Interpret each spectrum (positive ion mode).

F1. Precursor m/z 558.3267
Minor: [183.109 [C4H15N4O4+]	230.154 [C15H20NO+]	217.131	344.179 [C15H26N3O6+]	297.210]
Moderate: [361.200 [C21H29O5+]	264.137 [C18H18NO+]	229.151]
Major: [263.139 [C14H19N2O3+]	360.192]
-> [M+H]+ of C29H43N5O6; a weak lead is CC(C)C(N)C(=O)NC(C(=O)N1CCCC1C(=O)N1CCCC1C(=O)NC(Cc1ccccc1)C(=O)O)C(C)C or something close to it. Class: Polypeptides. Estimated probability 0.63. tR 165 s.
Structure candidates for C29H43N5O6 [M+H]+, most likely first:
  CC(C)C(N)C(=O)NC(C(=O)N1CCCC1C(=O)N1CCCC1C(=O)NC(Cc1ccccc1)C(=O)O)C(C)C 63%
  other 37%

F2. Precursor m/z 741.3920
Moderate: [155.082 [C7H11N2O2+]	183.148 [C10H19N2O+]	513.289	245.134]
Major: [230.112	337.220	512.285	741.386 [C36H53N8O9+ (precursor)]	365.218	484.293]
-> Ion formula probably C36H53N8O9+. Estimated probability 0.58. tR 167 s.
Structure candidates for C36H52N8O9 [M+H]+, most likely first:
  CCC(C)C(NC(=O)C1CCCN1C(=O)CNC(=O)C1CCCN1C(=O)C(N)Cc1ccccc1)C(=O)N1CCCC1C(=O)NC(CC(N)=O)C(=O)O 38%
  other 62%

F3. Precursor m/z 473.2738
Minor: [341.163	110.080	140.155	323.216	351.686	167.118 [C9H15N2O+]]
Moderate: [217.133 [C13H17N2O+]	230.156	263.132 [C9H19N4O5+]]
Major: [229.155 [C11H21N2O3+]]
-> C25H37N4O5+; most likely C25H36N4O5 as [M+H]+. No structure assigned. Class: Polypeptides. This scan alone may not settle the call. Estimated probability 0.83. tR 169 s.
Structure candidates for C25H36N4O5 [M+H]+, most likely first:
  CCC(C)C(NC(=O)C1CCCN1C(=O)C(Cc1ccccc1)NC(=O)C1CCCN1)C(=O)O (in silico) 15%
  CC(C)CC(NC(=O)C1CCCN1C(=O)C(Cc1ccccc1)NC(=O)C1CCCN1)C(=O)O (in silico) 3%
  other 82%

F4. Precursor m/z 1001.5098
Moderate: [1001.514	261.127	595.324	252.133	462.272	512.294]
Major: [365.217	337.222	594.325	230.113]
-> [M+H]+ of C50H68N10O12; a weak lead is CCC(C)C(NC(=O)C1CCCN1C(=O)CNC(=O)C1CCCN1C(=O)C(Cc1ccccc1)NC(=O)C1CCCN1C(=O)C(N)Cc1ccc(O)cc1)C(=O)N1CCCC1C(=O)NC(CC(N)=O)C(=O)O or something close to it. Class: Carboxylic acids and derivatives. Estimated probability 0.51. tR 173 s.
Structure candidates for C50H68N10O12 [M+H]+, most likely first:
  CCC(C)C(NC(=O)C1CCCN1C(=O)CNC(=O)C1CCCN1C(=O)C(Cc1ccccc1)NC(=O)C1CCCN1C(=O)C(N)Cc1ccc(O)cc1)C(=O)N1CCCC1C(=O)NC(CC(N)=O)C(=O)O 38%
  other 62%

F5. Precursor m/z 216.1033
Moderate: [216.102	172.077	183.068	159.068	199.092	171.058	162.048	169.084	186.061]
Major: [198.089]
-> Ion formula probably C13H14NO2+. tR 175 s.

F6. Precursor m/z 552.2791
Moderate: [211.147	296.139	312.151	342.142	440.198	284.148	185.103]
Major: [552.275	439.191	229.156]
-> Ion formula probably C27H39N5NaO6+. This ion alone may not settle the call. Estimated probability 0.69. tR 175 s.

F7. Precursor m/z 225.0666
Minor: [196.084	152.041	154.154]
Moderate: [207.054 [C13H7N2O+ (loss of H2O)]	180.061	197.067	208.060	146.057	178.038]
Major: [179.060 [C12H7N2+ (loss of CH2O2)]]
-> [M+H]+ of C13H8N2O2: phenazine-1-carboxylic acid, O=C(O)c1cccc2nc3ccccc3nc12. Class: Diazanaphthalenes. This scan alone may not settle the call. Estimated probability 0.90. tR 175 s.
Structure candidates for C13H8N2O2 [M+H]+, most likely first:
  phenazine-1-carboxylic acid, O=C(O)c1cccc2nc3ccccc3nc12 90%
  other 10%

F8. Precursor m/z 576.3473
Moderate: [327.207	178.131	244.131	326.208]
Major: [251.151	183.148	223.157	211.146	229.154 [C11H21N2O3+]	70.064 [C4H8N+]]
-> C28H46N7O6+; most likely C28H45N7O6 as [M+H]+. No structure assigned. Class: Polypeptides. This scan alone may not settle the call. Estimated probability 0.87. tR 177 s.
Structure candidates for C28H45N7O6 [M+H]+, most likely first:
  CC(C)CC(NC(=O)C1CCCN1C(=O)C(CC(C)C)NC(=O)C(N)Cc1cnc[nH]1)C(=O)N1CCCC1C(=O)O 30%
  CCC(C)C(NC(=O)C1CCCN1C(=O)C(NC(=O)C(N)Cc1cnc[nH]1)C(C)CC)C(=O)N1CCCC1C(=O)O (in silico) 3%
  CCC(C)C(NC(=O)C(N)Cc1cnc[nH]1)C(=O)N1CCCC1C(=O)NC(CC(C)C)C(=O)N1CCCC1C(=O)O (in silico) 3%
  other 64%

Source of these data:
Source: Pseudomonas aeruginosa
Instrument: microTOF LC
Study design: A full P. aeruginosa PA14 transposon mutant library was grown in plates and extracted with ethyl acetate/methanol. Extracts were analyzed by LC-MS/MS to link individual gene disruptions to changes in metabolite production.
Extract: ethyl acetate/methanol
Strain: PA14
Genotype: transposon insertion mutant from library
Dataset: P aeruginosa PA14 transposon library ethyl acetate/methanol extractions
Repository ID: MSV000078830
